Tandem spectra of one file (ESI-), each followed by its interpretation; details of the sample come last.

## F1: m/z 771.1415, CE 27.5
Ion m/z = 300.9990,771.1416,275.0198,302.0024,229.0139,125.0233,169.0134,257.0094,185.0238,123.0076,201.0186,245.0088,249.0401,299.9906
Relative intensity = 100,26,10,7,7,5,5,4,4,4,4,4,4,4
annotation = -,precursor,C13H7O7-,-,-,-,-,-,-,-,-,-,-,-
Result: Tentative composition C35H31O20-. Confidence 0.64.

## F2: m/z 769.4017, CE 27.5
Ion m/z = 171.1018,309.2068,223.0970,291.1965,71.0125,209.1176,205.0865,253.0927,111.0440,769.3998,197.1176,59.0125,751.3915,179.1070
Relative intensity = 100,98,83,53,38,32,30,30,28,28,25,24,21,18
annotation = -,C18H29O4-,C12H15O4-,C18H27O3-,-,C12H17O3-,C12H13O3-,C9H17O8-,-,precursor,C11H17O3-,-,C39H59O14- loss of H2O,C11H15O2-
Result: Tentative composition C39H61O15-. Confidence 0.75.

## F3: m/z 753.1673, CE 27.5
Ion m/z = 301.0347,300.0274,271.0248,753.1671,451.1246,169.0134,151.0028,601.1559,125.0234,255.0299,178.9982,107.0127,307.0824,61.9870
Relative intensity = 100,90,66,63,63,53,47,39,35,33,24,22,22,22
annotation = -,C15H8O7-•,-,precursor,C21H23O11-,-,-,C29H29O14-,-,-,-,-,C15H15O7-,-
Result: The ion is C36H33O18-. Confidence 0.98.

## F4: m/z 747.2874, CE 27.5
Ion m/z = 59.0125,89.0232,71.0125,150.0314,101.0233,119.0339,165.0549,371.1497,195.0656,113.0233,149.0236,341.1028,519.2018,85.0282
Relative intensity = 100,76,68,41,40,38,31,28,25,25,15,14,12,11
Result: Small ions: 150.0314 C6H4N3O2-.

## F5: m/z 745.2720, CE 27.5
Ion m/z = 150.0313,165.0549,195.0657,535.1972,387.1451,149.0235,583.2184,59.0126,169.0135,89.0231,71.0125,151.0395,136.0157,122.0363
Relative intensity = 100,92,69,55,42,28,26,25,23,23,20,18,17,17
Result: Neutral losses: C6H10O5 to 583.2184. Small ions: 150.0313 C6H4N3O2-, 122.0363 C5H4N3O-. Ranked ion formulas (unconfirmed): C38H41N4O12- (93% of fragment height).

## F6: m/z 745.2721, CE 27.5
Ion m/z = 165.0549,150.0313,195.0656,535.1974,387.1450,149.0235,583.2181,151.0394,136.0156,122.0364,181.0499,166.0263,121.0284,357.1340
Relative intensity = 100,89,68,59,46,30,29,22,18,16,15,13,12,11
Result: Small ions: 166.0263 C6H4N3O3-, 150.0313 C6H4N3O2-, 122.0364 C5H4N3O-. Ranked ion formulas (unconfirmed): C38H41N4O12- (100% of fragment height).

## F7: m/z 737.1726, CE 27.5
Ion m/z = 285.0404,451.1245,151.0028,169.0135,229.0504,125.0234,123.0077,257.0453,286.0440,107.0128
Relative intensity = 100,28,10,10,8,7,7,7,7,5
annotation = C15H9O6-,C21H23O11-,-,C7H5O5-,C13H9O4-,-,-,C14H9O5-,-,-
Result: Tentative composition C36H33O17-. Confidence 0.78.

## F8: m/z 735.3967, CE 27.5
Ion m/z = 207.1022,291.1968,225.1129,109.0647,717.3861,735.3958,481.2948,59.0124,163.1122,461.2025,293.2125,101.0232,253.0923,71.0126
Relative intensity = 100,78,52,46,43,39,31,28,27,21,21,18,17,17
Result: Neutral losses: H2O to 717.3861. Ranked ion formulas (unconfirmed): C40H55N4O9- (92% of fragment height).

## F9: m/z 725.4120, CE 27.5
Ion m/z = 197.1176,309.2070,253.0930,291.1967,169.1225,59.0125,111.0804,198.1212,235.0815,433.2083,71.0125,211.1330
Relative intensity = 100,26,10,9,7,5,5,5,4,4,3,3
annotation = C11H17O3-,C18H29O4-,C9H17O8-,C18H27O3-,-,-,-,-,-,-,-,-
Result: Tentative composition C38H61O13-. Confidence 0.51.

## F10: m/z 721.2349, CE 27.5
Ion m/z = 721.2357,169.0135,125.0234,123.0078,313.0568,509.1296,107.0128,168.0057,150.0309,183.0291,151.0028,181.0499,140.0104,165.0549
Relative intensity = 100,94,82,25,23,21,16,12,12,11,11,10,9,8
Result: Small ions: 150.0309 C6H4N3O2-.

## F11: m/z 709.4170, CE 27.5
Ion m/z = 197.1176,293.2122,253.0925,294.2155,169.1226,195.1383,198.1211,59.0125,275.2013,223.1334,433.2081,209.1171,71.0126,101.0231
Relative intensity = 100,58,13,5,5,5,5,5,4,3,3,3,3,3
annotation = C11H17O3-,C18H29O3-,C9H17O8-,-,C10H17O2-,C12H19O2-,-,-,C18H27O2-,-,-,-,-,-
Result: Tentative composition C38H61O12-. Confidence 0.68.

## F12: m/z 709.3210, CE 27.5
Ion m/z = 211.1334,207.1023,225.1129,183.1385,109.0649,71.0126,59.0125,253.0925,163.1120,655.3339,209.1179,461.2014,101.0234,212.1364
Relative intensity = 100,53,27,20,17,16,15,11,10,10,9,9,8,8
annotation = C12H19O3-,C12H15O3-,C12H17O4-,C11H19O2-,-,-,-,C9H17O8-,C11H15O-,C33H51O13- loss of H3ClO,C12H17O3-,-,-,-
Result: A weak lead: MGDG 24:4;O4, C33H54O14, [M+Cl]-. Confidence 0.51.

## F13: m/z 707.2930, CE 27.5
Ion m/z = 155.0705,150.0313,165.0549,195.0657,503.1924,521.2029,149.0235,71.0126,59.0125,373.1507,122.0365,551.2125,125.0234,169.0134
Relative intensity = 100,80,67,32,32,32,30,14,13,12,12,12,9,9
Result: Small ions: 150.0313 C6H4N3O2-, 122.0365 C5H4N3O-.

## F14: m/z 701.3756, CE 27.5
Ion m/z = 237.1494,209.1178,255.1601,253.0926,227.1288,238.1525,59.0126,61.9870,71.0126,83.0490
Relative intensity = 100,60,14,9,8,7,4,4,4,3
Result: No annotation.

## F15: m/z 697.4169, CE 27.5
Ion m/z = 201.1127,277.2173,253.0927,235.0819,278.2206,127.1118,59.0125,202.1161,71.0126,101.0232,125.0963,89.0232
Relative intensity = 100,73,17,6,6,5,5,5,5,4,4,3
annotation = C10H17O4-,C18H29O2-,C9H17O8-,C9H15O7-,-,-,-,-,-,-,-,-
Result: Tentative composition C37H61O12-. Confidence 0.81.

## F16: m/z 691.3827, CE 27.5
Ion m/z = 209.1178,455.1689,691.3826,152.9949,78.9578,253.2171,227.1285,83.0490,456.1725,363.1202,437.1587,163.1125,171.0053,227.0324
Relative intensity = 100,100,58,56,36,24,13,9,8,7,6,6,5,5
annotation = C12H17O3-,C18H32O11P-,precursor,-,-,C16H29O2-,C12H19O4-,-,-,-,C18H30O10P-,C11H15O-,-,C6H12O7P-
Result: Tentative composition C34H60O12P-.

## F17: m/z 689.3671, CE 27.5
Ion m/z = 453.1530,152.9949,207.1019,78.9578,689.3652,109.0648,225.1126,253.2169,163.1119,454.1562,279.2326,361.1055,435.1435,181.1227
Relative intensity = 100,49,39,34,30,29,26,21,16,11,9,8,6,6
annotation = C18H30O11P-,-,C12H15O3-,-,precursor,-,C12H17O4-,C16H29O2-,-,-,C18H31O2-,C15H22O8P-,C18H28O10P-,C11H17O2-
Result: Tentative composition C34H58O12P-.

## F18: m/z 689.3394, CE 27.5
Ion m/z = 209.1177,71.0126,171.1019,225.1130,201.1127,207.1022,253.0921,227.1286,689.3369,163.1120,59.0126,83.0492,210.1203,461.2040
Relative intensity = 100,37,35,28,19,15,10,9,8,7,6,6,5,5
annotation = C12H17O3-,-,C9H15O3-,C12H17O4-,C10H17O4-,C12H15O3-,-,C12H19O4-,precursor,-,-,-,-,C21H33O11-
Result: Tentative composition C33H53O15-. Confidence 0.81.

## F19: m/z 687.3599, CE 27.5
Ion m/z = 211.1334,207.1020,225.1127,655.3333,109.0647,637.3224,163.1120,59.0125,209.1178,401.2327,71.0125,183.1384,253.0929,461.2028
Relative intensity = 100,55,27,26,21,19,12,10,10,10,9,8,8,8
annotation = C12H19O3-,C12H15O3-,C12H17O4-,C33H51O13- loss of CH4O,-,C33H49O12- loss of CH6O2,C11H15O-,-,C12H17O3-,C24H33O5-,-,C11H19O2-,C9H17O8-,C21H33O11-
Result: Likely formula C34H56O14 ([M-H]-, ion C34H55O14-). Confidence 0.84.

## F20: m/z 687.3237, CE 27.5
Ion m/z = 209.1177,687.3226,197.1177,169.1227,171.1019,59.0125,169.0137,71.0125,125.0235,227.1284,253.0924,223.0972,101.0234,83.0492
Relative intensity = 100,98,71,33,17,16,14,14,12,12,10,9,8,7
annotation = C12H17O3-,precursor,C11H17O3-,C10H17O2-,C9H15O3-,-,C7H5O5-,-,-,C12H19O4-,C9H17O8-,C12H15O4-,-,-
Result: Tentative composition C33H51O15-. The call may need more than this one scan. Confidence 0.52.

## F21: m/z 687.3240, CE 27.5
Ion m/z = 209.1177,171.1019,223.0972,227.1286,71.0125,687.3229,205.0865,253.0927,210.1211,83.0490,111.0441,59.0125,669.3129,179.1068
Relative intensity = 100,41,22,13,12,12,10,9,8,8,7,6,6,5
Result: Ranked ion formulas (unconfirmed): C34H47N4O11- (92% of fragment height).

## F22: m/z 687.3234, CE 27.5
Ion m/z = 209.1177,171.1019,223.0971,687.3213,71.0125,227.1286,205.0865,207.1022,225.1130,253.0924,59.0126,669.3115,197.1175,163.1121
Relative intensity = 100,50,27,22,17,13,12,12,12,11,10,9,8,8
annotation = C12H17O3-,C9H15O3-,C12H15O4-,precursor,-,C12H19O4-,C12H13O3-,C12H15O3-,C12H17O4-,C9H17O8-,-,C33H49O14- loss of H2O,-,C11H15O-
Result: Likely formula C33H52O15 ([M-H]-, ion C33H51O15-). Confidence 0.75.

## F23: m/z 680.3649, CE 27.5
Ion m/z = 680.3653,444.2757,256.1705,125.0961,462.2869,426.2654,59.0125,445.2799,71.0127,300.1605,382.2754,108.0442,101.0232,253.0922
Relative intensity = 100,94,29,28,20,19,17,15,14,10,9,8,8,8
annotation = precursor,C26H38NO5-,C17H22NO-,-,C26H40NO6-,C26H36NO4-,-,-,-,C18H22NO3-,C25H36NO2-,-,-,C9H17O8-
Result: Tentative composition C35H54NO12-. Confidence 0.63.

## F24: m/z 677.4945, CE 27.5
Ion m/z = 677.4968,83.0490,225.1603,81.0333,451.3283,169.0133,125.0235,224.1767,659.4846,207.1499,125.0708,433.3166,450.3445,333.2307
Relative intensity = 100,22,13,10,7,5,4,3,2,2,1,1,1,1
annotation = precursor,-,C12H21N2O2-,C3H3N3-•,C24H43N4O4-,C5H3N3O4-•,C4H3N3O2-•,C12H22N3O-,-,C12H19N2O-,-,-,C24H44N5O3-,C18H29N4O2-
Result: Tentative composition C36H65N6O6-. Confidence 0.81.

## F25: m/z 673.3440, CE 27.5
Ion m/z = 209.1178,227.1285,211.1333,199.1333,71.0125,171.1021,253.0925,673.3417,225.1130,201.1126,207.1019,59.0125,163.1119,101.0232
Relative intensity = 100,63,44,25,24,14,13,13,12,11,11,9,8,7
annotation = C12H17O3-,C12H19O4-,C12H19O3-,C11H19O3-,-,C9H15O3-,C9H17O8-,precursor,C12H17O4-,C10H17O4-,C12H15O3-,-,-,-
Result: A weak lead: MGDG 24:4;O4, C33H54O14, [M-H]-. Confidence 0.51.

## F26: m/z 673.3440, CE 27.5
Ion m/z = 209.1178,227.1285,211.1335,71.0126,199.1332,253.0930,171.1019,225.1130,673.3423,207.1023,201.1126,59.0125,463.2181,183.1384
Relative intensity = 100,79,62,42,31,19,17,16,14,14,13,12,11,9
annotation = C12H17O3-,C12H19O4-,C12H19O3-,-,C11H19O3-,C9H17O8-,C9H15O3-,C12H17O4-,precursor,C12H15O3-,C10H17O4-,-,C21H35O11-,C11H19O2-
Result: A weak lead: MGDG 24:4;O4, C33H54O14, [M-H]-. Confidence 0.51.

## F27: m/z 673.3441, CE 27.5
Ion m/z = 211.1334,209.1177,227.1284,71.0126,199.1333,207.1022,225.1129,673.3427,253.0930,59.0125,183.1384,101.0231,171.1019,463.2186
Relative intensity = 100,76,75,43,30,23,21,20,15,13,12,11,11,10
annotation = C12H19O3-,C12H17O3-,C12H19O4-,-,C11H19O3-,C12H15O3-,C12H17O4-,precursor,C9H17O8-,-,C11H19O2-,-,C9H15O3-,C21H35O11-
Result: A weak lead: MGDG 24:4;O4, C33H54O14, [M-H]-. Confidence 0.51.

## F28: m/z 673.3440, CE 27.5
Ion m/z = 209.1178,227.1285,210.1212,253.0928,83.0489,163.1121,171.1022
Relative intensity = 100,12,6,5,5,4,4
annotation = C12H17O3-,C12H19O4-,-,C9H17O8-,-,-,-
Result: Probably MGDG 24:4;O4, C33H54O14, as [M-H]-. Confidence 0.75.

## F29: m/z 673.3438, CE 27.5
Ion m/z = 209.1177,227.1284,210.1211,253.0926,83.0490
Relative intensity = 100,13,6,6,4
annotation = C12H17O3-,C12H19O4-,-,C9H17O8-,-
Result: Probably MGDG 24:4;O4, C33H54O14, as [M-H]-. Confidence 0.75.

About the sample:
Source given for the study: Triadica sebifera
MS platform: Q Exactive
Project: Reference metabolome of Triadica sebifera, several tissues, redundant spectra removed
